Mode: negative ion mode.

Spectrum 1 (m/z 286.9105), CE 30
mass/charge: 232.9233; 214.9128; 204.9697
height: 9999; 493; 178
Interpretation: Likely metal adduct ion. Confidence 0.62. tR 0.9 min.

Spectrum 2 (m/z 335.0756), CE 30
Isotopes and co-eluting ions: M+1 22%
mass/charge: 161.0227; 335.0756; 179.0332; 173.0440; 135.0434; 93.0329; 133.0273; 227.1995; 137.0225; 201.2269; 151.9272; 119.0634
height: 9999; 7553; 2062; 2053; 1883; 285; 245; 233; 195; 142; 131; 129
label: C9H5O3- (C7H10O5 lost); C16H15O8- (precursor); C9H7O4- (C7H8O4 lost); C7H9O5- (C9H6O3 lost); C8H7O2-; -; -; -; -; -; -; -
Interpretation: Best ion formula, uncertain: C16H15O8-. Confidence 0.87. tR 0.9 min.

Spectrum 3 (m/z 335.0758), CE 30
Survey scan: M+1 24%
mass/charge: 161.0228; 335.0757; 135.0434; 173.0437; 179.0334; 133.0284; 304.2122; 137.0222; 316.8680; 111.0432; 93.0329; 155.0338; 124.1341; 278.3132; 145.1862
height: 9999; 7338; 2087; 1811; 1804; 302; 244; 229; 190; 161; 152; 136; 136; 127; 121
label: C9H5O3- (C7H10O5 lost); C16H15O8- (precursor); C8H7O2-; C7H9O5- (C9H6O3 lost); C9H7O4- (C7H8O4 lost); -; -; -; -; -; -; -; -; -; -
Interpretation: C16H15O8-; most likely C16H16O8 as [M-H]-. No structure assigned. Class: Cinnamic acids and derivatives. Confidence 0.87. tR 0.8 min.
Ranked candidates for C16H16O8 [M-H]-: 0.10 3-Caffeoylquinic acid lactone, O=C(C=Cc1ccc(O)c(O)c1)OC1CC2(O)CC(OC2=O)C1O; 0.09 4-Caffeoyl-1,5-quinide, O=C(C=Cc1ccc(O)c(O)c1)OC1C(O)CC2(O)CC1OC2=O; 0.04 4-o-caffeoylshikimic acid, O=C(C=Cc1ccc(O)c(O)c1)OC1C(O)C=C(C(=O)O)CC1O; 0.04 Dactylifric acid, O=C(C=Cc1ccc(O)c(O)c1)OC1C=C(C(=O)O)CC(O)C1O; 0.03 O=C(C=Cc1ccc(O)c(O)c1)OC1CC2(O)CC(O)C1OC2=O; 0.70 something else

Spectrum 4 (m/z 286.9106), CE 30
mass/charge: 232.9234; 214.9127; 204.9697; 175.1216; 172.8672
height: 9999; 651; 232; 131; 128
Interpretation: Likely metal adduct ion. Confidence 0.62. tR 0.8 min.

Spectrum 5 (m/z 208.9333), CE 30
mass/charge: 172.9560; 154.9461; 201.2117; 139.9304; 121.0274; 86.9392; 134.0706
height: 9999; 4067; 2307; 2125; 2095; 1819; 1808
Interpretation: Best ion formula, uncertain: C7H4Cl3O-. A better scan would help confirm this. tR 0.8 min.

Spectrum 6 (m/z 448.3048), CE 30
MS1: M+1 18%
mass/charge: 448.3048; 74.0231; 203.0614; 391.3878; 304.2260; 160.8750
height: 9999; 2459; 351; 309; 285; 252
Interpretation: Best ion formula, uncertain: C26H42NO5-. tR 0.8 min.

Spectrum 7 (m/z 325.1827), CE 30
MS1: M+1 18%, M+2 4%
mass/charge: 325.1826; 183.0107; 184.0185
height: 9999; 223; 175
label: C18H29O3S- (precursor); C8H7O3S- (C10H22 lost); C8H8O3S-•
Interpretation: [M-H]- of C18H30O3S; a weak lead is 4-dodecan-2-ylbenzenesulfonic acid, CCCCCCCCCCC(C)c1ccc(S(=O)(=O)O)cc1 or something close to it. Class: Benzene and substituted derivatives. Confidence 0.52. tR 0.9 min.
Ranked candidates for C18H30O3S [M-H]-: 0.38 4-dodecan-2-ylbenzenesulfonic acid, CCCCCCCCCCC(C)c1ccc(S(=O)(=O)O)cc1; 0.10 4-dodecan-3-ylbenzenesulfonic acid, CCCCCCCCCC(CC)c1ccc(S(=O)(=O)O)cc1; 0.52 something else

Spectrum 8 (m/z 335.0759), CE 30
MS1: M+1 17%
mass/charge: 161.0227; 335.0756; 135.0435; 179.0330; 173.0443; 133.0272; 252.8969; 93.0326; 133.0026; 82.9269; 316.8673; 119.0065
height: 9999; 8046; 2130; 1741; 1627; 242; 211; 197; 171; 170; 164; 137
label: C9H5O3- (C7H10O5 lost); C16H15O8- (precursor); C8H7O2-; C9H7O4- (C7H8O4 lost); C7H9O5- (C9H6O3 lost); -; -; -; -; -; -; -
Interpretation: C16H15O8-; most likely C16H16O8 as [M-H]-. No structure assigned. Class: Cinnamic acids and derivatives. Confidence 0.87. tR 0.9 min.
Ranked candidates for C16H16O8 [M-H]-: 0.10 3-Caffeoylquinic acid lactone, O=C(C=Cc1ccc(O)c(O)c1)OC1CC2(O)CC(OC2=O)C1O; 0.09 4-Caffeoyl-1,5-quinide, O=C(C=Cc1ccc(O)c(O)c1)OC1C(O)CC2(O)CC1OC2=O; 0.04 4-o-caffeoylshikimic acid, O=C(C=Cc1ccc(O)c(O)c1)OC1C(O)C=C(C(=O)O)CC1O; 0.04 Dactylifric acid, O=C(C=Cc1ccc(O)c(O)c1)OC1C=C(C(=O)O)CC(O)C1O; 0.03 O=C(C=Cc1ccc(O)c(O)c1)OC1CC2(O)CC(O)C1OC2=O; 0.70 something else

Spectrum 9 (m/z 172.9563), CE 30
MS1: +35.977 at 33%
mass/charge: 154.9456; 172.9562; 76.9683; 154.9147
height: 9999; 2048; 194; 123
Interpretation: Best ion formula, uncertain: C7H3Cl2O-. May be an in-source fragment. Confidence 0.83. tR 0.9 min.

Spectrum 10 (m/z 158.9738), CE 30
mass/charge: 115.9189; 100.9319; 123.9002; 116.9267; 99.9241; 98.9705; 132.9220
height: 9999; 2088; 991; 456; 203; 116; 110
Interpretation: Likely inorganic or metal-containing ion. Confidence 0.80. tR 0.9 min.

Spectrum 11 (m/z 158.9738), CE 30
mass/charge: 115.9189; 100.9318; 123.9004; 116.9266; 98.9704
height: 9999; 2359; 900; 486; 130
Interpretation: Likely inorganic or metal-containing ion. Confidence 0.80. tR 0.8 min.

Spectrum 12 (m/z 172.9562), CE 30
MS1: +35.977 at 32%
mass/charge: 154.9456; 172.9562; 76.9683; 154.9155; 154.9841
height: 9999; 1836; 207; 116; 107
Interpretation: Best ion formula, uncertain: C7H3Cl2O-. May be an in-source fragment. Confidence 0.82. tR 0.8 min.

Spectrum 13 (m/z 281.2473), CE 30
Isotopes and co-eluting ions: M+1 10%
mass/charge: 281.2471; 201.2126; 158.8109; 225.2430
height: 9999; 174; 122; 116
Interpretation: Best ion formula, uncertain: C18H33O2-. tR 0.9 min.

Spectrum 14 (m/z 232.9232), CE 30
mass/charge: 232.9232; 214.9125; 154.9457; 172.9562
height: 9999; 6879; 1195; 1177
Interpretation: Likely inorganic or metal-containing ion. Confidence 0.80. tR 0.9 min.

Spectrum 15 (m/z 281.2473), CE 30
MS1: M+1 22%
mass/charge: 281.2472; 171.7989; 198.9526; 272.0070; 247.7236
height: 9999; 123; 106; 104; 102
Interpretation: Best ion formula, uncertain: C18H33O2-. tR 0.8 min.

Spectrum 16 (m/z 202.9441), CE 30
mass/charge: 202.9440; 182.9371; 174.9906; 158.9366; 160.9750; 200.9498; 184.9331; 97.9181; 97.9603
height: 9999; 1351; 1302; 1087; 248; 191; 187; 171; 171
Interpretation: Likely inorganic or metal-containing ion. Confidence 0.80. tR 0.8 min.

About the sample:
Source: Homo sapiens
Mass spectrometer: Thermo Q Exactive Plus Orbitrap
Preparation in this study: 20 uL jejunum supernatant, biphasic liquid-liquid extraction; HILIC and CSH LC-MS/MS in positive and negative modes on Q Exactive Plus; MS-DIAL processing.
Material: jejunum lumen supernatant
Time: time point 16
Method: CSH, negative mode
Run details: factor: Time point 16
Data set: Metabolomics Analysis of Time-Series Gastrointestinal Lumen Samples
